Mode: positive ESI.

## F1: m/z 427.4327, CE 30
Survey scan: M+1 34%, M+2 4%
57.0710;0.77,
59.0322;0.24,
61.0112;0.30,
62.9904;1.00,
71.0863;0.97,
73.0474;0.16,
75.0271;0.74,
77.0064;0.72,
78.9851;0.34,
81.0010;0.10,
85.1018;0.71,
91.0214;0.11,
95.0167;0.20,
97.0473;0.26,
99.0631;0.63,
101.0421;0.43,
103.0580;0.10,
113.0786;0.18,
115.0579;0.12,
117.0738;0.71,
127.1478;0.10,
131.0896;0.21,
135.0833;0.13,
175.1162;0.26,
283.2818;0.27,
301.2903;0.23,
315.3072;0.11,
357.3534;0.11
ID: Fragments with one fitting formula: 85.1018 C6H13+, 71.0863 C5H11+. No confident formula. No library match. tR 17.7 min.

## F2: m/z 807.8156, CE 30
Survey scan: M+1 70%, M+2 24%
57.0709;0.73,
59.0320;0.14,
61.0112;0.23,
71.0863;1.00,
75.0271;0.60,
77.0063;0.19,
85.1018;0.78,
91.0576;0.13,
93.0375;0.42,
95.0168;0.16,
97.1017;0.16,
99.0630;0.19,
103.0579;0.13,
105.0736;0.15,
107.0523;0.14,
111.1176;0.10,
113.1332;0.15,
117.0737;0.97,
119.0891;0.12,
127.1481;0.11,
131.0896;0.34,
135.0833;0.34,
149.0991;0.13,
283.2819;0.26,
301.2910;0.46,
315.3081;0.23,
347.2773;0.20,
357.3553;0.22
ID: Fragments with one fitting formula: 113.1332 C8H17+, 111.1176 C8H15+, 97.1017 C7H13+, 85.1018 C6H13+, 71.0863 C5H11+. No confident formula. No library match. tR 17.7 min.

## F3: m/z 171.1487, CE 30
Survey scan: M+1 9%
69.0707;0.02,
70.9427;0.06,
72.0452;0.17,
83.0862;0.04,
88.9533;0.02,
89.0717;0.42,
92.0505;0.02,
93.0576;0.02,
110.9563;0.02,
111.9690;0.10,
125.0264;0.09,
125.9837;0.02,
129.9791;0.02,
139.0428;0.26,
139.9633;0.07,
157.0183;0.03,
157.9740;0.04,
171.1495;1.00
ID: Ion C9H19N2O+, likely [M+H]+ of C9H18N2O; structure open. tR 17.7 min.

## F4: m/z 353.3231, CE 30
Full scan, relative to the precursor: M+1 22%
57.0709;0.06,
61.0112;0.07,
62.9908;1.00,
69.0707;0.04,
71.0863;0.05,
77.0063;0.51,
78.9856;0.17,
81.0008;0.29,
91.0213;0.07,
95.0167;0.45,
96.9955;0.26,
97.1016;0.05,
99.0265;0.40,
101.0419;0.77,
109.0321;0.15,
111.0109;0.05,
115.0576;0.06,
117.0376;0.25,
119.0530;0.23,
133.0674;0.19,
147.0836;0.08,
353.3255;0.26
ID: Tentative composition C22H42NO2+. The selected precursor is its M+1 isotope peak. tR 17.7 min.

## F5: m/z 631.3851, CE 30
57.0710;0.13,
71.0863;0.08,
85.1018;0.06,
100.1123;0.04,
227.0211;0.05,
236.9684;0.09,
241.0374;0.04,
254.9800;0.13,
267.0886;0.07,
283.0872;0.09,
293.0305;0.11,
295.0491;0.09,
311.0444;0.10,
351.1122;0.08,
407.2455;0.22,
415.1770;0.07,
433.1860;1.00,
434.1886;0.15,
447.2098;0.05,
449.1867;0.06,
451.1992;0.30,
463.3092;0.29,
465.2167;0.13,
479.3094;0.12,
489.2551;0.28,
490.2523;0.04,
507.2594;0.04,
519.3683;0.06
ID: Fragments with one fitting formula: 85.1018 C6H13+, 71.0863 C5H11+. No confident formula. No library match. tR 17.7 min.

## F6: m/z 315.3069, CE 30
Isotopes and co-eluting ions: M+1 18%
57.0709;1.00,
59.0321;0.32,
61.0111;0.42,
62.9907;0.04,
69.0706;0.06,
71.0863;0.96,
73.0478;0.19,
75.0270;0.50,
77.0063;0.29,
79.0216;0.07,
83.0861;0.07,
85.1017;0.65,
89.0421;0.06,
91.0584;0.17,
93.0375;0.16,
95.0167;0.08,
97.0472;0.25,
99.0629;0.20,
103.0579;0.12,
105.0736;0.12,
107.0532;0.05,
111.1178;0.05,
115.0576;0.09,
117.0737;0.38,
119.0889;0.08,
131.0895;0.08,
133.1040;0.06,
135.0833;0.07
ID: Fragments with one fitting formula: 85.1017 C6H13+, 83.0861 C6H11+, 71.0863 C5H11+, 69.0706 C5H9+. No confident formula. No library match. tR 17.7 min.

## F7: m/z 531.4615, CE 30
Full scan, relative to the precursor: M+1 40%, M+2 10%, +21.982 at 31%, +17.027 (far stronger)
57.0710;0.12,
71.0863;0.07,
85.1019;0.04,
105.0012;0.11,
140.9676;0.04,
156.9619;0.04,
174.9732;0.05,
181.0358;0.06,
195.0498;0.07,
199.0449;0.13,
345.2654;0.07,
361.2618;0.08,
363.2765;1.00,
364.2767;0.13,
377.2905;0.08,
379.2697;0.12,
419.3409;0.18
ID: Fragments with one fitting formula: 71.0863 C5H11+. Ranked ion formulas (unconfirmed): C31H63O6+ 0.46. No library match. tR 17.7 min.

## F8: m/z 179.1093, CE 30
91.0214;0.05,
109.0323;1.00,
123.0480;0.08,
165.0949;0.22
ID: Ranked ion formulas (unconfirmed): C8H19O2S+ 0.60. The first would be C8H18O2S as [M+H]+. Under C8H19O2S+: peaks explained: 165.0949 C7H17O2S+, 123.0480 C4H11O2S+, 109.0323 C3H9O2S+, 91.0214 C3H7OS+. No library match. tR 17.7 min.

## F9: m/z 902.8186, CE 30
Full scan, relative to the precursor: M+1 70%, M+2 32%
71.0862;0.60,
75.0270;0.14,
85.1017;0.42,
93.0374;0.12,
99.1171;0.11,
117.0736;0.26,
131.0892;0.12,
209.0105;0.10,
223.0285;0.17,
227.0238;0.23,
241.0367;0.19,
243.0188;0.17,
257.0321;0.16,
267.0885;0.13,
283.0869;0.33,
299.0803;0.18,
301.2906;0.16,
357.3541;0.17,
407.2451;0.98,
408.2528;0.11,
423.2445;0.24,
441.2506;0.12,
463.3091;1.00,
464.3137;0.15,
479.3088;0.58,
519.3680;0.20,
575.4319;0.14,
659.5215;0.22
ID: Fragments with one fitting formula: 99.1171 C7H15+, 85.1017 C6H13+, 71.0862 C5H11+. No confident formula. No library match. tR 17.7 min.

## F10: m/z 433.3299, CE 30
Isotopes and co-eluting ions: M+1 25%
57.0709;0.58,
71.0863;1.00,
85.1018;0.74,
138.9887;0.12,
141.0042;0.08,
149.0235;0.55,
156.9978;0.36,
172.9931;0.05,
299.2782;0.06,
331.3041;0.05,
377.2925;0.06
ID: Tentative composition C27H45O4+. Class: Benzene and substituted derivatives. tR 17.7 min.
Annotated peaks: m/z 57.0709 C4H9+ | m/z 71.0863 C5H11+ | m/z 85.1018 C6H13+ | m/z 149.0235 C8H5O3+

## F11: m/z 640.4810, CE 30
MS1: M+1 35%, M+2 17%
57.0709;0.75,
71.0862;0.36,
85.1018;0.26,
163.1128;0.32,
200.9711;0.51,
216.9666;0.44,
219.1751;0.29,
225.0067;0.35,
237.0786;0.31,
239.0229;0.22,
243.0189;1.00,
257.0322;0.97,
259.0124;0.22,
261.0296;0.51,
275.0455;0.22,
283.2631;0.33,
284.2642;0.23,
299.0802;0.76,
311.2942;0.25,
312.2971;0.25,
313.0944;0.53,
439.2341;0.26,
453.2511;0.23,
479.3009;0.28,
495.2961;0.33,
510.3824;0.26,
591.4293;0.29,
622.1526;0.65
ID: Fragments with one fitting formula: 163.1128 C11H15O+, 85.1018 C6H13+, 71.0862 C5H11+. No confident formula. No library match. tR 17.7 min.

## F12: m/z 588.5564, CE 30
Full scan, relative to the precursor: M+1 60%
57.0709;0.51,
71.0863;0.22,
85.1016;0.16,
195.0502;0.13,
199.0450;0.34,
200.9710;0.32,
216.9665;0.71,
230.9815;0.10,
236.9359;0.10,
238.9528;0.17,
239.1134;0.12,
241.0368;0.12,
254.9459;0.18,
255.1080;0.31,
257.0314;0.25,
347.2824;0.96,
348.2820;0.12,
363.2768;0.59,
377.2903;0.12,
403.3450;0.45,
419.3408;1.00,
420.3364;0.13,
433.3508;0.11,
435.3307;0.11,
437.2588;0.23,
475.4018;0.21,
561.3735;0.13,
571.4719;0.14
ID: Fragments with one fitting formula: 85.1016 C6H13+, 71.0863 C5H11+. No confident formula. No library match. tR 17.7 min.

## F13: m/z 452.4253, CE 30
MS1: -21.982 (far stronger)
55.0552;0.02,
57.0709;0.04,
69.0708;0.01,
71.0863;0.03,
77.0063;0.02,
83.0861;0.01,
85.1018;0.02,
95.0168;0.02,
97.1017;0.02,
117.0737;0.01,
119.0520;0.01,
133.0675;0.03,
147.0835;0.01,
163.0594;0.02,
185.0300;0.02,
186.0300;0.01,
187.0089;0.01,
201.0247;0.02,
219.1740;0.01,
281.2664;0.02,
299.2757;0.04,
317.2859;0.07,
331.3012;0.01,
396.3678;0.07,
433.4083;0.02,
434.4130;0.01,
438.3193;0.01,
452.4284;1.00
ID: Fragments with one fitting formula: 97.1017 C7H13+, 85.1018 C6H13+, 83.0861 C6H11+, 71.0863 C5H11+. No confident formula. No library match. tR 17.7 min.

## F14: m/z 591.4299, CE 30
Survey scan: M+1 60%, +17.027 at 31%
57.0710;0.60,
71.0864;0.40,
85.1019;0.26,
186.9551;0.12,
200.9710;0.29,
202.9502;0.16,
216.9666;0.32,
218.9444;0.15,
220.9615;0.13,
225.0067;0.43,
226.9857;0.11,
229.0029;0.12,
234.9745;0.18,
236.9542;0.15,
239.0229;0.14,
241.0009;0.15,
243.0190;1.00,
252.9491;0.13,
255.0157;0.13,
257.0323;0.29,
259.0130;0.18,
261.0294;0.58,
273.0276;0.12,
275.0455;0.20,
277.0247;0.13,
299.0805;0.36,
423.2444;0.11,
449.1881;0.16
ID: Fragments with one fitting formula: 85.1019 C6H13+. No confident formula. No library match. tR 17.7 min.

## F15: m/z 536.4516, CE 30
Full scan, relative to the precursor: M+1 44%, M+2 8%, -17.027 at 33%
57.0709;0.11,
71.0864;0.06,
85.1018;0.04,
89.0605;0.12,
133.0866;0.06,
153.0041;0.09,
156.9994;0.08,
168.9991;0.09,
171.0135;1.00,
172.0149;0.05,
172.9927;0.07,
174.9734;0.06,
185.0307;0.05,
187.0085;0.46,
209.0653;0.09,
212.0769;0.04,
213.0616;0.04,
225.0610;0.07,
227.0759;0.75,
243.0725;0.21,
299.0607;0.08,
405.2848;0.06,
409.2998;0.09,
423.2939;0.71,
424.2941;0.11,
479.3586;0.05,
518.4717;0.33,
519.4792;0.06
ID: Fragments with one fitting formula: 133.0866 C6H13O3+, 89.0605 C4H9O2+. No confident formula. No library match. tR 17.7 min.

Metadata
Species: Homo sapiens
Mass spectrometer: Agilent 6545 QTOF
Extract: 80% methanol
Strain: MDA-MB-231
Material: breast cancer cells
Genotype: control (empty vector)
This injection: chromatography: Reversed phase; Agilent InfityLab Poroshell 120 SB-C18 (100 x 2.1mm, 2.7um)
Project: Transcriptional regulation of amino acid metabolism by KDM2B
